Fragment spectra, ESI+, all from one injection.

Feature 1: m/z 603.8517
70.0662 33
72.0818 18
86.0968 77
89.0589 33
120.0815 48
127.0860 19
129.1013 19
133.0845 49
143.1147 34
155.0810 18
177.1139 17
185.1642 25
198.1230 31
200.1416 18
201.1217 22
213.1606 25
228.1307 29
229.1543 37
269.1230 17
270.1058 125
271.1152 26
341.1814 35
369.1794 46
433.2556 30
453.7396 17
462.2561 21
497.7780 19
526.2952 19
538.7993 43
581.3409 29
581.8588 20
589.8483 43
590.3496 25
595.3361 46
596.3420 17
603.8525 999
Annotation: Low-mass fragments fit 155.0810 C7H11N2O2+, 89.0589 C4H9O2+, 86.0968 C5H12N+. No formula scored well. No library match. Observed at 4.1 min.

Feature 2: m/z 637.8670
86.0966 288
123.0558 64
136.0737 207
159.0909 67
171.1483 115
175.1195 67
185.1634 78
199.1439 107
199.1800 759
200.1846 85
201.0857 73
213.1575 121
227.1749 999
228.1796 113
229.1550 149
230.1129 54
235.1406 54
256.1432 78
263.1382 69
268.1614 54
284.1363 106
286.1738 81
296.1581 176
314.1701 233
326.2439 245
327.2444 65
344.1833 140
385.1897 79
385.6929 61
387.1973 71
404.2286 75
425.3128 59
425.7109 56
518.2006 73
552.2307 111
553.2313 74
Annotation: Low-mass fragments fit 159.0909 C10H11N2+, 86.0966 C5H12N+. No formula scored well. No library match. Observed at 4.1 min.

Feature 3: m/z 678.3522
70.0671 26
86.0967 33
120.0805 202
126.0206 81 C2H8NO3S+
127.0869 47
150.0575 67 C5H12NO2S+
155.0802 414
156.0813 30
177.1021 80
199.1790 84
205.0952 90
208.0639 52 C7H14NO4S+
226.1173 25
227.1435 75
227.1754 65
229.1535 38
274.1546 61
297.1263 310 C22H17O+
298.1305 57
302.1497 354 C18H22O4+•
303.1510 50
319.2413 80 C24H31+
320.1591 36
337.2524 346 C24H33O+
338.2546 90
339.2033 42
354.1472 59 C24H20NO2+
355.1479 25
451.2002 999 C20H35O9S+
452.2053 291
453.2014 87
462.2677 823 C22H40NO9+
463.2706 284
464.2712 60
480.2765 108
481.2806 43
Annotation: Tentatively CC(CCC(=O)NCCS(=O)(=O)O)C1CCC2C3C(O)CC4CC(OC5OC(CO)C(O)C(O)C5O)CCC4(C)C3CC(O)C12C or a related isomer (C32H55NO12S, [M+H]+). A better scan would help confirm this. Confidence 0.52. Observed at 4.1 min.
Ranked candidates for C32H55NO12S [M+H]+: CC(CCC(=O)NCCS(=O)(=O)O)C1CCC2C3C(O)CC4CC(OC5OC(CO)C(O)C(O)C5O)CCC4(C)C3CC(O)C12C, p=0.35 | not listed, p=0.65

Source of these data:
Source: Mus musculus
Acquired on: impact
Run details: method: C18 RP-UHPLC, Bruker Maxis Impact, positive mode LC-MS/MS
Tags: GNPS, Metabolomics, mus musculus
Accession: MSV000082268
